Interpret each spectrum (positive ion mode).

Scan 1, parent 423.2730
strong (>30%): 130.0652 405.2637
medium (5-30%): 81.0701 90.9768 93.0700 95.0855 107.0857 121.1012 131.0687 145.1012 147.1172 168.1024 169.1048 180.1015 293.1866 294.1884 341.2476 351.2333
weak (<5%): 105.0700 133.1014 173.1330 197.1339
Ion formula C24H39O6+; adduct and structure open. A better scan would help confirm this. Some main peaks are unassigned, so the spectrum may be mixed. RT 292 s.

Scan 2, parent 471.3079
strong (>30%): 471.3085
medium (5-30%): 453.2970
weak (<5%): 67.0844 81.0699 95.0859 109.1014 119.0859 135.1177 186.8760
Tentative composition C27H44NaO5+. (p = 0.82). RT 293 s.
Peak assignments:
81.0699 = C6H9+
95.0859 = C7H11+
109.1014 = C8H13+
119.0859 = C9H11+
135.1177 = C10H15+
453.2970 = C27H42NaO4+ loss of H2O
471.3085 = C27H44NaO5+ precursor
Possible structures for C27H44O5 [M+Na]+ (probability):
2-Deoxyecdysone, CC(C(O)CCC(C)(C)O)C1CCC2(O)C3=CC(=O)C4CC(O)CCC4(C)C3CCC12C 17%
CC(C)CC=CC(C)C1CCC(C2=CC(O)C3(O)CC(O)CCC3(C)C2=O)C1(C)CCO 4%
not listed 79%

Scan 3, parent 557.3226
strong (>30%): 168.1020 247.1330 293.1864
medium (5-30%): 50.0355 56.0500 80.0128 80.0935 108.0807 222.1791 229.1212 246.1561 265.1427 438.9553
Low-mass fragments fit 108.0807 C7H10N+, 80.0128 C4H2NO+, 56.0500 C3H6N+. Formula: undetermined. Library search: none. RT 288 s.

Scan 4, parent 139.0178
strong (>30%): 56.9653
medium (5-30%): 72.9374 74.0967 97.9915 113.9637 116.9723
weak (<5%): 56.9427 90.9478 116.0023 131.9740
Likely inorganic or metal-containing ion. (p = 0.80). RT 289 s.

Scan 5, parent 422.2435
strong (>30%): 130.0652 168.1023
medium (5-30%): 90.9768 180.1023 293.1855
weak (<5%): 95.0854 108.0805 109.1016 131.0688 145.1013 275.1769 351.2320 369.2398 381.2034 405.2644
Ion C25H32N3O3+, likely [M+H]+ of C25H31N3O3; structure open. (p = 0.88). RT 293 s.
Peak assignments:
130.0652 = C9H8N+
168.1023 = C9H14NO2+
180.1023 = C10H14NO2+
293.1855 = C16H25N2O3+

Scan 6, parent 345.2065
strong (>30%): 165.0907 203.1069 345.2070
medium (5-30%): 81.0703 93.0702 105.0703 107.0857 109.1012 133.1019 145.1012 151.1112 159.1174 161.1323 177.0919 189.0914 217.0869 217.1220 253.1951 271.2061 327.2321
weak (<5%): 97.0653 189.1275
Ion C21H29O4+, likely [M+H]+ of C21H28O4; structure open. (p = 0.78). RT 283 s.
Peak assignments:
81.0703 = C6H9+
93.0702 = C7H9+
97.0653 = C6H9O+
105.0703 = C8H9+
107.0857 = C8H11+
109.1012 = C8H13+
133.1019 = C10H13+
145.1012 = C11H13+
151.1112 = C10H15O+
159.1174 = C12H15+
161.1323 = C12H17+
165.0907 = C10H13O2+
177.0919 = C11H13O2+
189.0914 = C12H13O2+
189.1275 = C13H17O+
203.1069 = C13H15O2+
217.0869 = C13H13O3+
217.1220 = C14H17O2+
253.1951 = C19H25+ loss of C2H4O4
271.2061 = C19H27O+ loss of C2H2O3
345.2070 = C21H29O4+ precursor
Possible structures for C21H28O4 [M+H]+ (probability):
CC(=CCCC1(C)C=Cc2c(C)c(O)c(C)c(C)c2O1)CCC(=O)O (in silico) 15%
not listed 85%

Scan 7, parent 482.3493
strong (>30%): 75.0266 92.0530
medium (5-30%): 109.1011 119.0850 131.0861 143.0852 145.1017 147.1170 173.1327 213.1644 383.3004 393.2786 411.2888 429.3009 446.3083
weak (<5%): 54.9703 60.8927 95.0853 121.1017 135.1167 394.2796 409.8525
Tentative composition C27H48NO6+. This spectrum alone may not be enough to confirm it. Some main peaks are unassigned, so the spectrum may be mixed. RT 290 s.

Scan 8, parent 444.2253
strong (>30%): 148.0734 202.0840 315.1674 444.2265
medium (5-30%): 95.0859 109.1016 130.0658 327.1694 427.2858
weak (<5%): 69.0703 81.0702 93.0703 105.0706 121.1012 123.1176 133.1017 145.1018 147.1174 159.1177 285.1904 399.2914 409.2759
Tentative composition C25H31N3NaO3+. A better scan would help confirm this. (p = 0.86). RT 293 s.
Peak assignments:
69.0703 = C5H9+
81.0702 = C6H9+
93.0703 = C7H9+
95.0859 = C7H11+
105.0706 = C8H9+
109.1016 = C8H13+
121.1012 = C9H13+
123.1176 = C9H15+
130.0658 = C9H8N+
133.1017 = C10H13+
145.1018 = C11H13+
147.1174 = C11H15+
148.0734 = C7H11NNaO+
159.1177 = C12H15+
202.0840 = C10H13NNaO2+
315.1674 = C16H24N2NaO3+
444.2265 = C25H31N3NaO3+ precursor

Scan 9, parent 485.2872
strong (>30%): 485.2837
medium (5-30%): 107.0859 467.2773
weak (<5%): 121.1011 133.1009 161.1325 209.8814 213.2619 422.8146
Neutral losses: H2O to 467.2773. Low-mass fragments fit 161.1325 C12H17+, 133.1009 C10H13+, 121.1011 C9H13+, 107.0859 C8H11+. Ranked ion formulas (unconfirmed): C22H46O9P+, score 0.46; C29H41O6+, score 0.28; C27H42NaO6+, score 0.13. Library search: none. RT 296 s.

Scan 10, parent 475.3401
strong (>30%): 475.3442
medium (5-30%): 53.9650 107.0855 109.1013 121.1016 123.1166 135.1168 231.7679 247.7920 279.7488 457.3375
Tentative composition C29H47O5+. A better scan would help confirm this. (p = 0.69). RT 291 s.
Peak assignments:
107.0855 = C8H11+
109.1013 = C8H13+
121.1016 = C9H13+
123.1166 = C9H15+
135.1168 = C10H15+
475.3442 = C29H47O5+ precursor

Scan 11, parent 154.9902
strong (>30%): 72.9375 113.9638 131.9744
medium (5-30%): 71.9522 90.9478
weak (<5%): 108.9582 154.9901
Likely inorganic or metal-containing ion. (p = 0.80). RT 290 s.

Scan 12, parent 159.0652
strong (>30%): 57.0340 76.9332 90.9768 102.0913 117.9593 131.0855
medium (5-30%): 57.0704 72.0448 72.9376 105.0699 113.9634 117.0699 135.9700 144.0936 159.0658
Tentative composition C7H11O4+. This spectrum alone may not be enough to confirm it. RT 292 s.

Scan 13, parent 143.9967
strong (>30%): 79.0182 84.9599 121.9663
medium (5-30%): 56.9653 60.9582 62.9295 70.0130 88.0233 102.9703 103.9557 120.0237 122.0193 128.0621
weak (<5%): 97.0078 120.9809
Likely inorganic or metal-containing ion. A better scan would help confirm this. (p = 0.78). RT 286 s.

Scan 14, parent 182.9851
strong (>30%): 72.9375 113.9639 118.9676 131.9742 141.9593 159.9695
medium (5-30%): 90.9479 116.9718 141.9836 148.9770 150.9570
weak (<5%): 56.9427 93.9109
Likely inorganic or metal-containing ion. (p = 0.80). RT 279 s.

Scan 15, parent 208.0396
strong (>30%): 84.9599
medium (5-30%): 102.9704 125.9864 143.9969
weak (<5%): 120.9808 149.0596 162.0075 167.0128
Reads as calcium adduct ion (CaC7H10N3O2+). (p = 0.80). RT 291 s.

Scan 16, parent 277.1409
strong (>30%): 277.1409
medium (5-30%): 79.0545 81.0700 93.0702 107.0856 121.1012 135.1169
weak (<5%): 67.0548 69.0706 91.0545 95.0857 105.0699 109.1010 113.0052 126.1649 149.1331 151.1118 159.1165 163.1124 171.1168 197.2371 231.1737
Ion C14H22NaO4+, likely [M+Na]+ of C14H22O4; structure open. (p = 0.86). RT 288 s.
Peak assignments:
67.0548 = C5H7+
69.0706 = C5H9+
79.0545 = C6H7+
81.0700 = C6H9+
91.0545 = C7H7+
93.0702 = C7H9+
95.0857 = C7H11+
105.0699 = C8H9+
107.0856 = C8H11+
109.1010 = C8H13+
121.1012 = C9H13+
135.1169 = C10H15+
149.1331 = C11H17+
151.1118 = C10H15O+
159.1165 = C12H15+
163.1124 = C11H15O+
171.1168 = C13H15+
277.1409 = C14H22NaO4+ precursor

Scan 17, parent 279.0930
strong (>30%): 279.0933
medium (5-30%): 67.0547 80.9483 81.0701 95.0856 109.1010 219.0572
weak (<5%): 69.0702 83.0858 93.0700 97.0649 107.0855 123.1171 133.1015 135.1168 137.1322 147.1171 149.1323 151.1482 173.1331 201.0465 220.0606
Ion formula C18H16OP+; adduct and structure open. RT 286 s.

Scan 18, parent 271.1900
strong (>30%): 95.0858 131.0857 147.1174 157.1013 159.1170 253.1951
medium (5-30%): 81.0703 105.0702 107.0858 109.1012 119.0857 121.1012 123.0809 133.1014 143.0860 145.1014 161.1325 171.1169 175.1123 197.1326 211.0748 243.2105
Low-mass fragments fit 123.0809 C8H11O+, 121.1012 C9H13+, 109.1012 C8H13+, 107.0858 C8H11+, 95.0858 C7H11+, 81.0703 C6H9+. Formula: undetermined. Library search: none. RT 280 s.

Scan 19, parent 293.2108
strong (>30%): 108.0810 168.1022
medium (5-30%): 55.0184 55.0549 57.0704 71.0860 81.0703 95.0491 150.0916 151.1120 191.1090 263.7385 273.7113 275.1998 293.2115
Ion formula C18H29O3+; adduct and structure open. Some main peaks are unassigned, so the spectrum may be mixed. RT 283 s.

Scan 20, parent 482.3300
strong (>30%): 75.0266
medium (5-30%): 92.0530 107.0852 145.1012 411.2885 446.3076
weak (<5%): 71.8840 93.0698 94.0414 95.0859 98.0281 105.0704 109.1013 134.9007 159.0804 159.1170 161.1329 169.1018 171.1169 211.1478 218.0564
Tentatively CSCCNC(=O)CCC(C)C1CCC2C3C(O)C(O)C4CC(O)CCC4(C)C3CCC12C or a related isomer (C27H47NO4S, [M+H]+). Likely class: Steroids and steroid derivatives. (p = 0.51). RT 282 s.
Peak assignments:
75.0266 = C3H7S+
92.0530 = C3H10NS+
95.0859 = C7H11+
105.0704 = C8H9+
107.0852 = C8H11+
109.1013 = C8H13+
145.1012 = C11H13+
159.1170 = C12H15+
161.1329 = C12H17+
211.1478 = C16H19+
446.3076 = C27H44NO2S+ loss of 2 H2O
Possible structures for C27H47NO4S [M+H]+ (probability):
CSCCNC(=O)CCC(C)C1CCC2C3C(O)C(O)C4CC(O)CCC4(C)C3CCC12C 41%
CSCCNC(=O)CCC(C)C1CCC2C3C(O)CC4CC(O)CCC4(C)C3CC(O)C12C 23%
not listed 36%

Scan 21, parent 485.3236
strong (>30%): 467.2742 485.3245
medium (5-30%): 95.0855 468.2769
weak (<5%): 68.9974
Tentative composition C28H46NaO5+. A better scan would help confirm this. RT 295 s.

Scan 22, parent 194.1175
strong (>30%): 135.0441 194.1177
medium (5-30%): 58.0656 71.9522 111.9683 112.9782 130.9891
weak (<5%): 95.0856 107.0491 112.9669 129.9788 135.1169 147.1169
Ion C11H16NO2+, likely [M]+ of C11H16NO2; structure open. (p = 0.81). RT 283 s.
Peak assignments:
58.0656 = C3H8N+
107.0491 = C7H7O+ loss of C4H9NO
135.0441 = C8H7O2+ loss of C3H9N
194.1177 = C11H16NO2+ precursor
Possible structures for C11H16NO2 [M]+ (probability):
(4-carboxyphenyl)methyl-trimethylazanium, C[N+](C)(C)Cc1ccc(C(=O)O)cc1 48%
(3-carboxyphenyl)methyl-trimethylazanium, C[N+](C)(C)Cc1cccc(C(=O)O)c1 3%
not listed 49%

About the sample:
Organism: Rattus norvegicus
Acquired on: Q Exactive
Preparation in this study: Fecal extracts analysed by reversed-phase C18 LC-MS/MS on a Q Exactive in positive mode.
Setting: normal light-dark cycle
Material: feces
Treatment: control diet
Title: ONR Primary - Rat - fecal
Keywords: ONR, Stool, metabolomics, sleep, GNPS
Repository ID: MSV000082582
